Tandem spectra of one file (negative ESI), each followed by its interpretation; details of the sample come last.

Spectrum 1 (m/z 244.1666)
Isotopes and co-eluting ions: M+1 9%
strong (>30%): 244.1665 [precursor]
medium (5-30%): 116.0708 [C5H10NO2-] 200.1770 [C10H22N3O- (loss of CO2)]
weak (<5%): 51.9758 94.1126 127.0860 [C6H11N2O-]
Result: [M-H]- of C11H23N3O3; a weak lead is Lysylvaline, CC(C)C(NC(=O)C(N)CCCCN)C(=O)O or something close to it. Likely class: Carboxylic acids and derivatives. It comes off at 174 s. CE 57.
Structure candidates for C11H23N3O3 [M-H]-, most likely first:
Lysylvaline, CC(C)C(NC(=O)C(N)CCCCN)C(=O)O (0.63)
something else (0.37)

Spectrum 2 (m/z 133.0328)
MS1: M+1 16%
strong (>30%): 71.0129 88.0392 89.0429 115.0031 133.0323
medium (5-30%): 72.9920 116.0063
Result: Ion formula C4H6NO4-; adduct and structure open. Likely class: Carboxylic acids and derivatives. What was isolated is the M+1 isotope of that ion. It comes off at 175 s. CE 57.

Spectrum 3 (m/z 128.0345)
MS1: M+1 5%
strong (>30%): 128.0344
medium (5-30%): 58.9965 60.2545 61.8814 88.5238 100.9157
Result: Tentative composition C5H6NO3-. A better scan would help confirm this. It comes off at 176 s. CE 57.

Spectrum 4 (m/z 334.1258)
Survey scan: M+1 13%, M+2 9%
strong (>30%): 128.0345 [C5H6NO3-] 141.0665 [C6H9N2O2-] 153.0668 [C7H9N2O2-] 272.1257 [C11H18N3O5- (loss of CH2O3)] 334.1261 [precursor]
medium (5-30%): 57.0033 74.0237 [C2H4NO2-] 104.0347 [C3H6NO3-] 167.0463 [C7H7N2O3-] 185.0550 [C7H9N2O4-] 228.0987 233.0364
Result: [M-H]- of C12H21N3O8; a weak lead is Thr-Glu-Ser, CC(O)C(N)C(=O)NC(CCC(=O)O)C(=O)NC(CO)C(=O)O or something close to it. Likely class: Polypeptides. It comes off at 178 s. CE 57.
Structure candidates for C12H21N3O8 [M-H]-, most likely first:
Thr-Glu-Ser, CC(O)C(N)C(=O)NC(CCC(=O)O)C(=O)NC(CO)C(=O)O (0.56)
something else (0.44)

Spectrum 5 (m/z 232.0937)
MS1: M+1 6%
strong (>30%): 73.0398 [C2H5N2O-] 140.0822 [C6H10N3O- (loss of C2H4O4)] 232.0940 [precursor]
medium (5-30%): 127.0505 [C5H7N2O2-] 128.0346 [C5H6NO3-] 145.0611 [C5H9N2O3- (loss of C3H5NO2)] 158.0926 [C6H12N3O2- (loss of C2H2O3)] 184.0721 [C7H10N3O3- (loss of CH4O2)] 202.0829 [C7H12N3O4- (loss of CH2O)] 214.0834 [C8H12N3O4- (loss of H2O)]
weak (<5%): 84.0047 96.0079 [C4H2NO2-] 99.0555 [C4H7N2O-] 99.9247 101.0708 [C4H9N2O-] 114.0186 [C4H4NO3-] 154.0939 187.9402 188.0698 193.9190
Result: [M-H]- of C8H15N3O5; a weak lead is Ser-Gln, NC(=O)CCC(NC(=O)C(N)CO)C(=O)O or something close to it. Likely class: Carboxylic acids and derivatives. It comes off at 177 s. CE 57.
Structure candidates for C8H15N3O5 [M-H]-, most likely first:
Ser-Gln, NC(=O)CCC(NC(=O)C(N)CO)C(=O)O (0.70)
something else (0.30)

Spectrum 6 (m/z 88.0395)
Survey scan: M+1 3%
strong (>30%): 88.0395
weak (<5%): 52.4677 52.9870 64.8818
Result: Ion formula C3H6NO2-; adduct and structure open. May be an in-source fragment. It comes off at 174 s. CE 57.

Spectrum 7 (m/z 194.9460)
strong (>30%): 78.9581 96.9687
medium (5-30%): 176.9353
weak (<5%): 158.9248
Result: Likely inorganic or metal-containing ion. It comes off at 174 s. CE 57.

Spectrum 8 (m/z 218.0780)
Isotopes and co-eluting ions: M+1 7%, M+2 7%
strong (>30%): 73.0399 [C2H5N2O-] 96.0083 [C4H2NO2-] 114.0188 [C4H4NO3-] 218.0786 [precursor]
medium (5-30%): 58.0289 [C2H4NO-] 70.0288 [C3H4NO-] 72.9969 103.0500 [C3H7N2O2-] 131.0453 [C4H7N2O3- (loss of C3H5NO2)] 144.0766 [C5H10N3O2- (loss of C2H2O3)] 165.1215 170.0571 [C6H8N3O3- (loss of CH4O2)] 188.0679 [C6H10N3O4- (loss of CH2O)] 200.0672 [C7H10N3O4- (loss of H2O)] 207.0666
Result: [M-H]- of C7H13N3O5; a weak lead is Ser-Asn, NC(=O)CC(NC(=O)C(N)CO)C(=O)O or something close to it. Likely class: Carboxylic acids and derivatives. It comes off at 179 s. CE 57.
Structure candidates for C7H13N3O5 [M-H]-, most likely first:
Ser-Asn, NC(=O)CC(NC(=O)C(N)CO)C(=O)O (0.70)
something else (0.30)

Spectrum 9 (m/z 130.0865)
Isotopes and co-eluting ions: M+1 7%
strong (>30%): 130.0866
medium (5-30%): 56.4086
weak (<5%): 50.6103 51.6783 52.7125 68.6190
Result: Tentative composition C6H12NO2-. May be an in-source fragment. It comes off at 175 s. CE 57.

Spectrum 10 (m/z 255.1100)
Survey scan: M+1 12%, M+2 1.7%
strong (>30%): 74.0238 [C2H4NO2-] 81.0449 [C4H5N2-] 211.0833 255.1098 [precursor]
medium (5-30%): 80.0371 85.0397 [C3H5N2O-] 93.0449 [C5H5N2-] 108.0559 [C5H6N3-] 150.0666 [C7H8N3O-] 154.0608 [C6H8N3O2-] 167.0930 [C7H11N4O- (loss of C3H4O3)]
weak (<5%): 62.9424 67.0288 91.9906 99.0619 109.0401 110.0715 118.0502 193.9071 211.1526
Result: Ion formula C10H15N4O4-; adduct and structure open. Likely class: Carboxylic acids and derivatives. It comes off at 178 s. CE 57.

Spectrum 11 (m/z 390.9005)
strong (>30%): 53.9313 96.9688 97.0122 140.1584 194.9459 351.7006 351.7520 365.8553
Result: Likely inorganic or metal-containing ion. It comes off at 175 s. CE 57.

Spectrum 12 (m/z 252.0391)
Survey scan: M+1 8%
strong (>30%): 78.9581 [O3P-] 96.9687 [H2O4P-] 154.0615 [C6H8N3O2- (loss of H3PO4)]
medium (5-30%): 93.0447 [C5H5N2-]
weak (<5%): 89.0257 109.8941 110.0715 [C5H8N3-]
Result: Tentative composition C6H11N3O6P-. Likely class: Carboxylic acids and derivatives. It comes off at 176 s. CE 57.

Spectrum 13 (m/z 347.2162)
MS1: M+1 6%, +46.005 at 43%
strong (>30%): 131.0817 [C5H11N2O2-] 173.1028 [C6H13N4O2-] 312.0878
medium (5-30%): 62.5031 88.8225 91.8373 97.5057 216.6089
Result: Ion formula C12H27N8O4-; adduct and structure open. Likely class: Carboxylic acids and derivatives. This ion alone may not settle the call. It comes off at 178 s. CE 57.

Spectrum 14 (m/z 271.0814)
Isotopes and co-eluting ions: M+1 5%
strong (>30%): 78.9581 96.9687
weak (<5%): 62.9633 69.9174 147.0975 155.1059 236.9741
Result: Formula candidates: C6H16N4O6P- (87% of fragment height). It comes off at 176 s. CE 57.

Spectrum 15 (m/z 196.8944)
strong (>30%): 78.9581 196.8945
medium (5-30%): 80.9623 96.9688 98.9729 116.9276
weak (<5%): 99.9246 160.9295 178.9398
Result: Likely inorganic or metal-containing ion. It comes off at 175 s. CE 57.

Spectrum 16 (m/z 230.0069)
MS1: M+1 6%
strong (>30%): 132.0295 [C4H6NO4- (loss of H3PO4)]
medium (5-30%): 78.9582 [O3P-] 88.0397 [C3H6NO2-] 115.0027 [C4H3O4-]
Result: Ion C4H9NO8P-, likely [M-H]- of C4H10NO8P; structure open. Likely class: Carboxylic acids and derivatives. It comes off at 175 s. CE 57.
Structure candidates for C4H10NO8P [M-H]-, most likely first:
2-amino-3,4-dihydroxy-4-phosphonooxybutanoic acid, NC(C(=O)O)C(O)C(O)OP(=O)(O)O (0.28)
NC(CC(O)(O)OP(=O)(O)O)C(=O)O (in silico) (0.08)
something else (0.64)

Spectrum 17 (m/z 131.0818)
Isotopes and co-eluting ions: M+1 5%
strong (>30%): 131.0818 [precursor]
weak (<5%): 74.8920 83.0603 [C4H7N2- (loss of CH4O2)] 87.0560 [C3H7N2O- (loss of C2H4O)] 101.0109 113.0697 [C5H9N2O- (loss of H2O)] 120.0805
Result: Ion C5H11N2O2-, likely [M-H]- of C5H12N2O2; structure open. It comes off at 177 s. CE 57.
Structure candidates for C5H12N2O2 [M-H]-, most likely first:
Ornithine, NCCCC(N)C(=O)O (0.18)
something else (0.82)

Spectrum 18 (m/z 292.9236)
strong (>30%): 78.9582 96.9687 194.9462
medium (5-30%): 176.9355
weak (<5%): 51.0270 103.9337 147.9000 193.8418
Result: Likely inorganic or metal-containing ion. It comes off at 175 s. CE 57.

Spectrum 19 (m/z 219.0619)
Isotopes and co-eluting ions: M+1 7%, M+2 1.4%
strong (>30%): 88.0395 [C3H6NO2-] 103.0504 [C3H7N2O2-] 104.0344 [C3H6NO3-] 145.0611 [C5H9N2O3- (loss of C2H2O3)] 219.0619 [precursor]
medium (5-30%): 71.0129 [C3H3O2-] 71.0241 [C2H3N2O-] 73.0398 [C2H5N2O-] 115.0029 [C4H3O4-] 175.0719 [C6H11N2O4- (loss of CO2)] 201.0513 [C7H9N2O5- (loss of H2O)]
weak (<5%): 72.0081 [C2H2NO2-] 74.0237 [C2H4NO2-] 85.0394 101.0711 [C4H9N2O-] 103.0706 132.0293 [C4H6NO4- (loss of C3H5NO2)] 157.0609 183.0406 [C7H7N2O4- (loss of 2 H2O)] 189.0517 [C6H9N2O5- (loss of CH2O)]
Result: [M-H]- of C7H12N2O6; a weak lead is H-ser-asp-oh, NC(CO)C(=O)NC(CC(=O)O)C(=O)O or something close to it. Likely class: Carboxylic acids and derivatives. It comes off at 177 s. CE 57.
Structure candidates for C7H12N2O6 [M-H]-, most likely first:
H-ser-asp-oh, NC(CO)C(=O)NC(CC(=O)O)C(=O)O (0.63)
something else (0.37)

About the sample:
MS platform: Thermo Q Exactive HF hybrid Orbitrap
Medium: Brain Heart Infusion
Material: bacterial growth medium
Treatment: Memantinehydrochloride
Dose: 20 µM
Run type: medium control
Run details: sample source: bacterial growth media
Project: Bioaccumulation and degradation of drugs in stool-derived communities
